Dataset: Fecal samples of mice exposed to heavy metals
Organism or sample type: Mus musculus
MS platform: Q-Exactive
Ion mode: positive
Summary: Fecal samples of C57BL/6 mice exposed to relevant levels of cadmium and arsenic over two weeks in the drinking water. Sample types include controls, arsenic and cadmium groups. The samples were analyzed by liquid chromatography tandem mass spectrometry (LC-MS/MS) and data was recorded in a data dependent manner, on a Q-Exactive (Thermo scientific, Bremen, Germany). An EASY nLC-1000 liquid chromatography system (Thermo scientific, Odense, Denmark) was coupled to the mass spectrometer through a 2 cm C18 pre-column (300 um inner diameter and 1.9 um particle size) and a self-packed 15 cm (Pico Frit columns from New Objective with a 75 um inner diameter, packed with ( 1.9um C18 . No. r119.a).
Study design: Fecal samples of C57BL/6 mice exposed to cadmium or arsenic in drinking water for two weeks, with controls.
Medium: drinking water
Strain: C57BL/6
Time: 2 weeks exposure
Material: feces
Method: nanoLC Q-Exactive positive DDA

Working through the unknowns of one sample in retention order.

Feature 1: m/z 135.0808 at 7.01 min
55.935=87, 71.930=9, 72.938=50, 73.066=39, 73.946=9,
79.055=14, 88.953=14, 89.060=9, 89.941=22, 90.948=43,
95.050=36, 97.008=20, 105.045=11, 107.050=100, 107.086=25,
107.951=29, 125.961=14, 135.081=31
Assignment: The ion is C9H11O+. This scan alone may not settle the call. Some main peaks are unassigned, so the spectrum may be mixed.

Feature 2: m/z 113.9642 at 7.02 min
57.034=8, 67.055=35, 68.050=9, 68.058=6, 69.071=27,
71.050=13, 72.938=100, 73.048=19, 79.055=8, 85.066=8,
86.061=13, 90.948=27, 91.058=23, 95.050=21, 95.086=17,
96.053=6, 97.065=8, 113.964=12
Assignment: Probably not a sample metabolite as such: iron adduct ion, FeC2H4NO+. Confidence 0.97.

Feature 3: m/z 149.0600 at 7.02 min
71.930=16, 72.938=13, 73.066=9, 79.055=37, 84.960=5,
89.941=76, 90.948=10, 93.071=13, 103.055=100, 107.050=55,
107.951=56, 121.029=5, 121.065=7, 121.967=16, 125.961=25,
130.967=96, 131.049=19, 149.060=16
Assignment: C9H9O2+; most likely C9H8O2 as [M+H]+. No structure assigned.

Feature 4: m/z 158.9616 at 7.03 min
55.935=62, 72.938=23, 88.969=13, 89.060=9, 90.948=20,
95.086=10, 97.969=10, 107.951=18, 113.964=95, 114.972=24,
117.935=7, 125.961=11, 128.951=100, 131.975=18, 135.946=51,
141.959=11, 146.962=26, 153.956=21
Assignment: Likely inorganic or metal-containing ion. Confidence 0.80.

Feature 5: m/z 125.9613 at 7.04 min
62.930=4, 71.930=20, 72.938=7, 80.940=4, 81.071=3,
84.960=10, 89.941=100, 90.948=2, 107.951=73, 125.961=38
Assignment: Likely inorganic or metal-containing ion. Confidence 0.80.

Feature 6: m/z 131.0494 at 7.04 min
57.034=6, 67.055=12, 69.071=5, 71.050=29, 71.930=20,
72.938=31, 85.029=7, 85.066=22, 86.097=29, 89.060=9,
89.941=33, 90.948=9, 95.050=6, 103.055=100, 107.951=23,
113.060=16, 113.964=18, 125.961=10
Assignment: Precursor loses CO to 103.055. By mass alone: 103.055 C8H7+, 69.071 C5H9+, 67.055 C5H7+, 57.034 C3H5O+. No confident formula. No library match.

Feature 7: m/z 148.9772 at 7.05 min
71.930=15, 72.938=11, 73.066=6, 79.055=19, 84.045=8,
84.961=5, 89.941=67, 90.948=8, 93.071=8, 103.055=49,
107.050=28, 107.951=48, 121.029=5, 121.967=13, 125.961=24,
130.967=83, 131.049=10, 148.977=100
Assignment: Probably not a sample metabolite as such: iron adduct ion, FeC2H7NO3+. Confidence 0.97.

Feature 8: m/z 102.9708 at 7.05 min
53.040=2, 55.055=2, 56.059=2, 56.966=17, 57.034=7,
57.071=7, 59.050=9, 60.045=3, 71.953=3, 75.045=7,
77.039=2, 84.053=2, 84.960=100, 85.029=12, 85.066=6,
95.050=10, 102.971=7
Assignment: Precursor loses H2O to 84.960, CH2O2 to 56.966. No confident formula. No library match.

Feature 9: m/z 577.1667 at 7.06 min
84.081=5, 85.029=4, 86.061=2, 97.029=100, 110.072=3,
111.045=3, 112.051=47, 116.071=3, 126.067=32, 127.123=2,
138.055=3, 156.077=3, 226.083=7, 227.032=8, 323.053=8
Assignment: By mass alone: 126.067 C5H8N3O+, 97.029 C5H5O2+, 84.081 C5H10N+. Formula candidates: C18H35N4O13P2+, score 0.17. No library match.

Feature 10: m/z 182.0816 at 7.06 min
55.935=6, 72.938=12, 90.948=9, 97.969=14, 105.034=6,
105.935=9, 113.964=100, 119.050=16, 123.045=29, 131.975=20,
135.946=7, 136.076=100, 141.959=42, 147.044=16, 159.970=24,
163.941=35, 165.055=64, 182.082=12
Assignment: The ion is C9H12NO3+.

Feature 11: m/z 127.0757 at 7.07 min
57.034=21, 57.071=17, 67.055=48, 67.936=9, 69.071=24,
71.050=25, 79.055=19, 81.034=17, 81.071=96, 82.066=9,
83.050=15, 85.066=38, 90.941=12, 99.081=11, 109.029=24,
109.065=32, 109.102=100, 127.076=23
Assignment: C7H11O2+; most likely C7H10O2 as [M+H]+. No structure assigned. Confidence 0.89.
Peaks: m/z 57.034 C3H5O+ loss of C4H6O | m/z 57.071 C4H9+ loss of C3H2O2 | m/z 67.055 C5H7+ loss of C2H4O2 | m/z 69.071 C5H9+ loss of C2H2O2 | m/z 71.050 C4H7O+ loss of C3H4O | m/z 79.055 C6H7+ loss of CH4O2 | m/z 81.034 C5H5O+ loss of C2H6O | m/z 81.071 C6H9+ loss of CH2O2 | m/z 83.050 C5H7O+ loss of C2H4O | m/z 85.066 C5H9O+ loss of C2H2O | m/z 99.081 C6H11O+ loss of CO | m/z 109.065 C7H9O+ loss of H2O | m/z 127.076 precursor

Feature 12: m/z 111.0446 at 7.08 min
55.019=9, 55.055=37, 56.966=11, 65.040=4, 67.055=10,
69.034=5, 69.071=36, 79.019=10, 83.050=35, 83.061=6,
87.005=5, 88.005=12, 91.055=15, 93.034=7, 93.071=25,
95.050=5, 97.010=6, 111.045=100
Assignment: C6H7O2+; most likely C6H6O2 as [M+H]+. No structure assigned.

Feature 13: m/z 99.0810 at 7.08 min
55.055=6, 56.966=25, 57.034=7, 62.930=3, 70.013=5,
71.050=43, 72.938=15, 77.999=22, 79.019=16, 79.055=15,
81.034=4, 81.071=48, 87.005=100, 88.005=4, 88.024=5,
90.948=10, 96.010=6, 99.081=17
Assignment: The ion is C6H11O+. Some main peaks are unassigned, so the spectrum may be mixed.

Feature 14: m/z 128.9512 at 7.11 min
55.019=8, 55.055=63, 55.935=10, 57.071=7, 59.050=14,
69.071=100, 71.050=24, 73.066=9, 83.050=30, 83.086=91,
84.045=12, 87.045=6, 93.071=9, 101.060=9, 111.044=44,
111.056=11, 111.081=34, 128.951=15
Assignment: Ion formula probably C2H3Cl2O2+. This spectrum alone may not be enough to confirm it. Some main peaks are unassigned, so the spectrum may be mixed.

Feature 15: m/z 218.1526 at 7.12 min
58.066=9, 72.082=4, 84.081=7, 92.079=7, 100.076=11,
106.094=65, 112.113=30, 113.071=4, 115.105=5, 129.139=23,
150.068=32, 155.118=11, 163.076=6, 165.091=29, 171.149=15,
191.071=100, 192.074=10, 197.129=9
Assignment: By mass alone: 112.113 C7H14N+, 100.076 C5H10NO+, 84.081 C5H10N+, 58.066 C3H8N+. No confident formula. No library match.

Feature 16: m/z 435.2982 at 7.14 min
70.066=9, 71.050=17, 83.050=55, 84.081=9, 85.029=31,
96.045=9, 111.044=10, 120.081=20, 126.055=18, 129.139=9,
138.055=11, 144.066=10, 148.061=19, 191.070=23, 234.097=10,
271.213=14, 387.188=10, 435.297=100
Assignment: Formula candidates: C23H39N4O4+, score 0.61. Top candidate: [M+H]+ of C23H38N4O4. If C23H39N4O4+: assigned ions: 271.213 C13H27N4O2+, 191.070 C11H11O3+, 148.061 C5H10NO4+, 144.066 C6H10NO3+, 138.055 C7H8NO2+, 129.139 C7H17N2+, 126.055 C6H8NO2+, 120.081 C8H10N+, 111.044 C6H7O2+, 96.045 C5H6NO+, 85.029 C4H5O2+, 84.081 C5H10N+, 83.050 C5H7O+, 71.050 C4H7O+, 70.066 C4H8N+. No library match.

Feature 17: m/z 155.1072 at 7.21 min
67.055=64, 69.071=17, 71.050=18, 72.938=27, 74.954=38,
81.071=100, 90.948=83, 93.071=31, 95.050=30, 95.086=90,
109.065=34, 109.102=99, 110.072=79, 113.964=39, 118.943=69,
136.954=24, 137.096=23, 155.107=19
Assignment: C9H15O2+; most likely C9H14O2 as [M+H]+. No structure assigned. Confidence 0.87.
Peaks: m/z 67.055 C5H7+ loss of C4H8O2 | m/z 69.071 C5H9+ loss of C4H6O2 | m/z 71.050 C4H7O+ loss of C5H8O | m/z 81.071 C6H9+ loss of C3H6O2 | m/z 93.071 C7H9+ loss of C2H6O2 | m/z 95.050 C6H7O+ loss of C3H8O | m/z 95.086 C7H11+ loss of C2H4O2 | m/z 109.065 C7H9O+ loss of C2H6O | m/z 109.102 C8H13+ loss of CH2O2 | m/z 137.096 C9H13O+ loss of H2O | m/z 155.107 precursor

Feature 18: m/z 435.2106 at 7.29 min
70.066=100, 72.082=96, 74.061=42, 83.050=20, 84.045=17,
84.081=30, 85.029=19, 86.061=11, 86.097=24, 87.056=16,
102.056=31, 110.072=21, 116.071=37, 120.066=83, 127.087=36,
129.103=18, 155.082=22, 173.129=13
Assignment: By mass alone: 120.066 C4H10NO3+, 116.071 C5H10NO2+, 102.056 C4H8NO2+, 87.056 C3H7N2O+, 86.097 C5H12N+, 86.061 C4H8NO+, 85.029 C4H5O2+, 84.081 C5H10N+, 84.045 C4H6NO+, 83.050 C5H7O+, 74.061 C3H8NO+, 72.082 C4H10N+, 70.066 C4H8N+. No confident formula. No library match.

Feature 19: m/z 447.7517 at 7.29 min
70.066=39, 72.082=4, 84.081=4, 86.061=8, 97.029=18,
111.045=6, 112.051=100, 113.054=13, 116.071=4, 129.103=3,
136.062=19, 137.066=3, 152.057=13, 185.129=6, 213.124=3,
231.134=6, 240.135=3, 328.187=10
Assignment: By mass alone: 86.061 C4H8NO+, 70.066 C4H8N+. No confident formula. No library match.

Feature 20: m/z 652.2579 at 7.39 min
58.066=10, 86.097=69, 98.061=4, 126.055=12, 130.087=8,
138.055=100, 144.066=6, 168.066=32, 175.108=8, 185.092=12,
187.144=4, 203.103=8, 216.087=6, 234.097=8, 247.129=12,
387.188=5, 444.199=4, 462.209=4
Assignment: Ion formula probably C26H42N3O16+. Confidence 0.58.
Peaks: m/z 58.066 C3H8N+ | m/z 86.097 C5H12N+ | m/z 98.061 C5H8NO+ | m/z 126.055 C6H8NO2+ | m/z 130.087 C6H12NO2+ | m/z 138.055 C7H8NO2+ | m/z 144.066 C6H10NO3+ | m/z 168.066 C8H10NO3+ | m/z 175.108 C7H15N2O3+ | m/z 185.092 C8H13N2O3+ | m/z 187.144 C9H19N2O2+ | m/z 203.103 C8H15N2O4+ | m/z 216.087 C9H14NO5+ | m/z 234.097 C9H16NO6+ | m/z 247.129 C10H19N2O5+ | m/z 387.188 C15H31O11+ | m/z 444.199 C19H30N3O9+ | m/z 462.209 C19H32N3O10+ loss of C7H10O6

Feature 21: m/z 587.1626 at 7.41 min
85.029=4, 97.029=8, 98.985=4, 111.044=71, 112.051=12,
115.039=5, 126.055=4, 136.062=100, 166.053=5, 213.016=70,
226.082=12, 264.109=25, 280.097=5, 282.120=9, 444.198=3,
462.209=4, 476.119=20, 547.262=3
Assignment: C20H28N8O11P+; most likely C20H27N8O11P as [M+H]+. No structure assigned. Confidence 0.88.
Peaks: m/z 85.029 C4H5O2+ | m/z 97.029 C5H5O2+ | m/z 111.044 C6H7O2+ | m/z 112.051 C4H6N3O+ | m/z 115.039 C5H7O3+

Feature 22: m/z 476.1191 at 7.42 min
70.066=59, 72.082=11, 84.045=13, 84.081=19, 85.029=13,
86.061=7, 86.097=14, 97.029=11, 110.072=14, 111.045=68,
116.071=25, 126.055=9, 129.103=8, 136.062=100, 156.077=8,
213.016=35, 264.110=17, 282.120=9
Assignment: By mass alone: 156.077 C6H10N3O2+, 116.071 C5H10NO2+, 97.029 C5H5O2+, 86.097 C5H12N+, 86.061 C4H8NO+, 85.029 C4H5O2+, 84.081 C5H10N+, 84.045 C4H6NO+, 72.082 C4H10N+, 70.066 C4H8N+. Formula candidates: C16H23N5O10P+, score 0.19. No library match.

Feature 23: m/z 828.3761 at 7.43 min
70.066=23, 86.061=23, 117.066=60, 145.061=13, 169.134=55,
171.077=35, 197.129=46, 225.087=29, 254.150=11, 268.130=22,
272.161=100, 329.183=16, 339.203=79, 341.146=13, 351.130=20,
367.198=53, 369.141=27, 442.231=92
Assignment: By mass alone: 171.077 C7H11N2O3+, 145.061 C5H9N2O3+, 117.066 C4H9N2O2+, 86.061 C4H8NO+, 70.066 C4H8N+. No confident formula. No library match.

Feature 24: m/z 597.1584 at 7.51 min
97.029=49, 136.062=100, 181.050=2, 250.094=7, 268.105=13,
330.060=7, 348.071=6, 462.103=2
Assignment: [M+H]+ of C20H25N10O10P; a weak lead is Nc1ncnc2c1ncn2C1OC(COP(=O)(O)OC2C(CO)OC(n3cnc4c(N)ncnc43)C2O)C(O)C1O or something close to it. Class: Purine nucleotides. Confidence 0.52.
Peaks: m/z 97.029 C5H5O2+
Possible structures for C20H25N10O10P [M+H]+ (probability): Nc1ncnc2c1ncn2C1OC(COP(=O)(O)OC2C(CO)OC(n3cnc4c(N)ncnc43)C2O)C(O)C1O: 0.32 | Nc1ncnc2c1ncn2C1OC(COP(=O)(O)OC2C(O)C(CO)OC2n2cnc3c(N)ncnc32)C(O)C1O: 0.10 | Nc1ncnc2c1ncn2C1OC(COP(=O)(O)OCC2OC(n3cnc4c(N)ncnc43)C(O)C2O)C(O)C1O: 0.04 | COC1OC(n2cnc3c(N)ncnc32)C(O)C1OP(=O)(O)OCC1OC(n2cnc3c(N)ncnc32)C(O)C1O: 0.04 | other: 0.50

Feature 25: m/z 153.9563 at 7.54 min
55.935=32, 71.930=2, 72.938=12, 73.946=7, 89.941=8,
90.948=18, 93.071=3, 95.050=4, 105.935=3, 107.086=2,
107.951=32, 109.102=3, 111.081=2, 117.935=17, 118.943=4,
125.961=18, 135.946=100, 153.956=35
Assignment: Likely inorganic or metal-containing ion. Confidence 0.80.
